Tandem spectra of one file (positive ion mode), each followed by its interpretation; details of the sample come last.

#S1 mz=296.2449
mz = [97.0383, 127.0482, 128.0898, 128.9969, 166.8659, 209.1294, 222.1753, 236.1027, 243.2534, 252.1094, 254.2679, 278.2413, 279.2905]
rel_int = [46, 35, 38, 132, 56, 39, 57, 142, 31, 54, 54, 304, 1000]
Ion formula probably C14H34NO5+. Another ion of the same compound would help confirm this. Some main peaks are unassigned, so the spectrum may be mixed. tR 3.8 min.

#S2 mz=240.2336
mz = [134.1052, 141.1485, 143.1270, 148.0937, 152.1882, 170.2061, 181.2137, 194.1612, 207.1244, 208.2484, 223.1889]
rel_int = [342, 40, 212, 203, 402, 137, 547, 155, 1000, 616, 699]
Ion formula probably C15H30NO+. A better scan would help confirm this. Some main peaks are unassigned, so the spectrum may be mixed. tR 6.1 min.

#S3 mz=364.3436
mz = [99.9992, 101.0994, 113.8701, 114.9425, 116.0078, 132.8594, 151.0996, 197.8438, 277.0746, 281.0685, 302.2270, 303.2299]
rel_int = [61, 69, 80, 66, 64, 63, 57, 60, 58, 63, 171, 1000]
Ion formula probably C20H46NO4+. Another ion of the same compound would help confirm this. Some main peaks are unassigned, so the spectrum may be mixed. tR 6.7 min.

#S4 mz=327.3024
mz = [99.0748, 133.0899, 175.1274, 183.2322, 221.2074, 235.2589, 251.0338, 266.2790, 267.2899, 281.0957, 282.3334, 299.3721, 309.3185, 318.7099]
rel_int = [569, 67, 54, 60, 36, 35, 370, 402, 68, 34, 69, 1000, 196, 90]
Ion formula C19H39N2O2+; adduct and structure open. A better scan would help confirm this. Some main peaks are unassigned, so the spectrum may be mixed. tR 7.2 min.

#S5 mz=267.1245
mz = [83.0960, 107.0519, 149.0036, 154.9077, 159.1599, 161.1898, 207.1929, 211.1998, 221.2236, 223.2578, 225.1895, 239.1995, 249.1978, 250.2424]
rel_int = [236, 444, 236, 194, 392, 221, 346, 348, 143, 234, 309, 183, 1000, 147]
Ion formula C14H19O5+; adduct and structure open. A better scan would help confirm this. Some main peaks are unassigned, so the spectrum may be mixed. tR 4.4 min.

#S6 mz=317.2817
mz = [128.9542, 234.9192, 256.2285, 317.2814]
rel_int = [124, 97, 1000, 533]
annotation = ["", "", "C15H30NO2+ (loss of C2H7NO)", "precursor"]
Ion formula probably C17H37N2O3+. Another ion of the same compound would help confirm this. Confidence 0.60. tR 2.8 min.

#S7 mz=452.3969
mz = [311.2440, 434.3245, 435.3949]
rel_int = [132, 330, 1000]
Ion formula C24H54NO6+; adduct and structure open. A better scan would help confirm this. tR 6.8 min.

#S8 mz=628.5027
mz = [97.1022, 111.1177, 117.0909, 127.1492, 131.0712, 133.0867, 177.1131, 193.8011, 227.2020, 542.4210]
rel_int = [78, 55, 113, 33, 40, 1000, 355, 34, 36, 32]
annotation = ["C7H13+", "C8H15+", "C6H13O2+", "", "C6H11O3+", "C6H13O3+", "C8H17O4+", "", "", ""]
Likely formula C32H66O10 ([M+NH4]+, ion C32H70NO10+). Class: Organooxygen compounds. Confidence 0.75. tR 6.8 min.
Structure candidates for C32H66O10 [M+NH4]+, most likely first: CCCCCCCCCCCCCCOCCOCCOCCOCCOCCOCCOCCOCCOCCO (30%) | other (70%)

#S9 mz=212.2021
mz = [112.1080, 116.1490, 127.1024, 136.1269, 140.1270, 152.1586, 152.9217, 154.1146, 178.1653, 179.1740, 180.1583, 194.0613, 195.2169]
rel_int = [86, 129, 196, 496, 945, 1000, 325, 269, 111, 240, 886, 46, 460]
Ion formula probably C13H26NO+. A better scan would help confirm this. Some main peaks are unassigned, so the spectrum may be mixed. tR 5.3 min.

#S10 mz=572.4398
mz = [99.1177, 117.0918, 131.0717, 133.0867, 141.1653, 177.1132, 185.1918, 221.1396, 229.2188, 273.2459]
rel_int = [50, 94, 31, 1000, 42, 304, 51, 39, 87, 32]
annotation = ["C7H15+", "C6H13O2+", "", "C6H13O3+", "C10H21+", "C8H17O4+", "C12H25O+", "", "", ""]
Tentatively CCCCCCCCCCOCCOCCOCCOCCOCCOCCOCCOCCOCCO or a related isomer (C28H58O10, [M+NH4]+). Class: Organooxygen compounds. Confidence 0.50. tR 6.0 min.
Structure candidates for C28H58O10 [M+NH4]+, most likely first: CCCCCCCCCCOCCOCCOCCOCCOCCOCCOCCOCCOCCO (50%) | CC(C)CCCCCCCOCCOCCOCCOCCOCCOCCOCCOCCOCCO (5%) | other (45%)

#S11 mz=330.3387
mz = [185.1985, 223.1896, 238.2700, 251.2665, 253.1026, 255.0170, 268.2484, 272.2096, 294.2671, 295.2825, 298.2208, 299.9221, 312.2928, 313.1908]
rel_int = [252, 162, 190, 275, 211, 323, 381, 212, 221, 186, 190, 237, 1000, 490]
Ion formula probably C20H44NO2+. A better scan would help confirm this. Some main peaks are unassigned, so the spectrum may be mixed. tR 2.9 min.

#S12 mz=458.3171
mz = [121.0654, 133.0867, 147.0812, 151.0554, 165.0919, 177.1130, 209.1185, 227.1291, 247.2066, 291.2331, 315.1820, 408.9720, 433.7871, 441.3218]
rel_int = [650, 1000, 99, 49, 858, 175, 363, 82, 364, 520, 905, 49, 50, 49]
Small ions: 165.0919 C10H13O2+, 133.0867 C6H13O3+, 121.0654 C8H9O+. tR 7.3 min.

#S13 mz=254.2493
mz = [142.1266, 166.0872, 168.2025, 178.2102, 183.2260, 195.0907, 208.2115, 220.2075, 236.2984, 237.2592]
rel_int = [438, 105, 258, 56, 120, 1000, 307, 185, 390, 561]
Ion formula probably C16H32NO+. A better scan would help confirm this. Some main peaks are unassigned, so the spectrum may be mixed. tR 5.8 min.

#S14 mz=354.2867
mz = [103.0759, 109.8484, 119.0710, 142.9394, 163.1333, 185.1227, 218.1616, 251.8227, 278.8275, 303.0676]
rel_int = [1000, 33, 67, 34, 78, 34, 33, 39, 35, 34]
annotation = ["C5H11O2+", "", "C5H11O3+", "", "C8H19O3+", "", "", "", "", ""]
Ion formula probably C17H40NO6+. Class: Organooxygen compounds. Confidence 0.68. tR 4.8 min.
Structure candidates for C17H36O6 [M+NH4]+, most likely first: CCCCOCCOCCOCOCCOCCOCCCC (50%) | other (50%)

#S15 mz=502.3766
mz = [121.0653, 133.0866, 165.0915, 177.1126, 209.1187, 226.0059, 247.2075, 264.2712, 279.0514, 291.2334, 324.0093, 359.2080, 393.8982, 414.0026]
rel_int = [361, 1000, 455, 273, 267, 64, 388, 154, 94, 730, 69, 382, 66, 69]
annotation = ["C8H9O+", "", "C10H13O2+", "", "C12H17O3+", "", "C17H27O+", "", "", "", "", "C18H31O7+", "", ""]
Tentatively CCCCCCCCCc1ccc(OCCOCCOCCOCCOCCOCCO)cc1 or a related isomer (C27H48O7, [M+NH4]+). Class: Benzene and substituted derivatives. Confidence 0.51. tR 5.4 min.
Structure candidates for C27H48O7 [M+NH4]+, most likely first: CCCCCCCCCc1ccc(OCCOCCOCCOCCOCCOCCO)cc1 (37%) | CCCCCCC(C)(C)c1ccc(OCCOCCOCCOCCOCCOCCO)cc1 (29%) | CCC(C)CCC(CC)c1ccc(OCCOCCOCCOCCOCCOCCO)cc1 (4%) | other (30%)

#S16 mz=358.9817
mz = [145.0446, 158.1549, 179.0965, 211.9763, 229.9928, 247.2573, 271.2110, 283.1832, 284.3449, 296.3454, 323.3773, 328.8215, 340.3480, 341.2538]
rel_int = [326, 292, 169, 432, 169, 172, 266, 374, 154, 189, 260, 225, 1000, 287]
Small ions: 158.1549 C9H20NO+. tR 6.3 min.

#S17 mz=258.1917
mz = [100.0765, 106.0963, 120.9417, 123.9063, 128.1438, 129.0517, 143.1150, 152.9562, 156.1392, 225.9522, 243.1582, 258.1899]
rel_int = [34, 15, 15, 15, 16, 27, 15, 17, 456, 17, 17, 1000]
No annotation. tR 3.2 min.

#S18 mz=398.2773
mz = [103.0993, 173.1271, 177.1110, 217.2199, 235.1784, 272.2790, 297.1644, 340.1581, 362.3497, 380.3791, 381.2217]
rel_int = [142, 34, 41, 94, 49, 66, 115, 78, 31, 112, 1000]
Ion formula probably C18H40NO8+. A better scan would help confirm this. Some main peaks are unassigned, so the spectrum may be mixed. tR 4.2 min.

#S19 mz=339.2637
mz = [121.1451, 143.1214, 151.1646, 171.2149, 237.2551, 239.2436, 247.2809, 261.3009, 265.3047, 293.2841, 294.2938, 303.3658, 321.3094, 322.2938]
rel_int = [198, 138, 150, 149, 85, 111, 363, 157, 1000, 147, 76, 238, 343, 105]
No annotation. tR 2.9 min.

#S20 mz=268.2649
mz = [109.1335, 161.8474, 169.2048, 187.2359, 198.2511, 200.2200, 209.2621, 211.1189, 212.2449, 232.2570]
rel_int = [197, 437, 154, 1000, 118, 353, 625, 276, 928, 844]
Ion formula probably C17H34NO+. A better scan would help confirm this. Some main peaks are unassigned, so the spectrum may be mixed. tR 6.3 min.

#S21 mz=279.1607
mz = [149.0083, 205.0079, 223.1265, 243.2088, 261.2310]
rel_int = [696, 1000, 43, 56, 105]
Ion formula C16H23O4+; adduct and structure open. A better scan would help confirm this. Some main peaks are unassigned, so the spectrum may be mixed. tR 6.1 min.

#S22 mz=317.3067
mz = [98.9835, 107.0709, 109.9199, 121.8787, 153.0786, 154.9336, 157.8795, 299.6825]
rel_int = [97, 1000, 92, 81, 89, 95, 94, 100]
annotation = ["", "C4H11O3+", "", "", "", "", "", ""]
Ion formula probably C19H41O3+. Confidence 0.51. tR 7.2 min.

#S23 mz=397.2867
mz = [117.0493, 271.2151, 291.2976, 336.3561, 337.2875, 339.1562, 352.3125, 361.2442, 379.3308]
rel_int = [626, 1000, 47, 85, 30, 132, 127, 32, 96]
Ion formula probably C25H37N2O2+. A better scan would help confirm this. tR 5.2 min.

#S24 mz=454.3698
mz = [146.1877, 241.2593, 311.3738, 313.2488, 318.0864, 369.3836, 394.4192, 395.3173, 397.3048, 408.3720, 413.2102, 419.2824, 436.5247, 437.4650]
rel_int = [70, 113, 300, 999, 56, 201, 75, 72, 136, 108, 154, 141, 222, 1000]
Ion formula probably C30H48NO2+. A better scan would help confirm this. Some main peaks are unassigned, so the spectrum may be mixed. tR 6.6 min.

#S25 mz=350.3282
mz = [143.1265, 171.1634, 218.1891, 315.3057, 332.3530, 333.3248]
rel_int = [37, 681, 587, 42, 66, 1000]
Ion formula probably C19H44NO4+. Another ion of the same compound would help confirm this. Confidence 0.52. tR 6.2 min.

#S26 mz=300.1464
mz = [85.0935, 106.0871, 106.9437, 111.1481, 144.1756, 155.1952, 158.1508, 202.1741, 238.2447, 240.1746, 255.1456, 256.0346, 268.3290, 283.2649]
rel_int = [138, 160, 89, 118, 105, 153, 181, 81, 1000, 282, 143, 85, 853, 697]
Small ions: 144.1756 C9H22N+, 106.0871 C4H12NO2+. tR 4.0 min.

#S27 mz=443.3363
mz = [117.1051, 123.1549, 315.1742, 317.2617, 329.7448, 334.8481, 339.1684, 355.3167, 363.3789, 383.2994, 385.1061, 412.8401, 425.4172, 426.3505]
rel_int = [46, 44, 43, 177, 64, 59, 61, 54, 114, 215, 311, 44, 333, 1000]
Ion formula probably C23H48NaO6+. Another ion of the same compound would help confirm this. Some main peaks are unassigned, so the spectrum may be mixed. tR 6.3 min.

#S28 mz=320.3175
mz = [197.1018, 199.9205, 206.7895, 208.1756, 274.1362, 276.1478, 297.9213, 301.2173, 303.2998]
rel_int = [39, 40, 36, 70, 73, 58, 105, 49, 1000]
Ion formula probably C18H42NO3+. Another ion of the same compound would help confirm this. Some main peaks are unassigned, so the spectrum may be mixed. tR 6.6 min.

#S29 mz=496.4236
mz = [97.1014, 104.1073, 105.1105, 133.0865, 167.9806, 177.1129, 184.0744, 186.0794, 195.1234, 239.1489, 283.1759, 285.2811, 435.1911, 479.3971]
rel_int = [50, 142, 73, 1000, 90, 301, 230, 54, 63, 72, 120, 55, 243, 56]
annotation = ["C7H13+", "", "", "", "", "", "", "", "C8H19O5+", "", "C12H27O7+", "", "", "C26H55O7+ (loss of NH3)"]
Likely formula C26H54O7 ([M+NH4]+, ion C26H58NO7+). Class: Organooxygen compounds. Confidence 0.89. tR 6.9 min.
Structure candidates for C26H54O7 [M+NH4]+, most likely first: 3,6,9,12,15,18-Hexaoxadotriacontan-1-ol, CCCCCCCCCCCCCCOCCOCCOCCOCCOCCOCCO (24%) | CCCCCCCCCCCCC(C)OCCOCCOCCOCCOCCOCCO (in silico) (7%) | other (69%)

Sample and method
Source: Homo sapiens
MS platform: LTQ Orbitrap Velos
Time: 48 h
Material: cells
Treatment: viral protein NSP11 plasmid
Strain: HEK293T
Study: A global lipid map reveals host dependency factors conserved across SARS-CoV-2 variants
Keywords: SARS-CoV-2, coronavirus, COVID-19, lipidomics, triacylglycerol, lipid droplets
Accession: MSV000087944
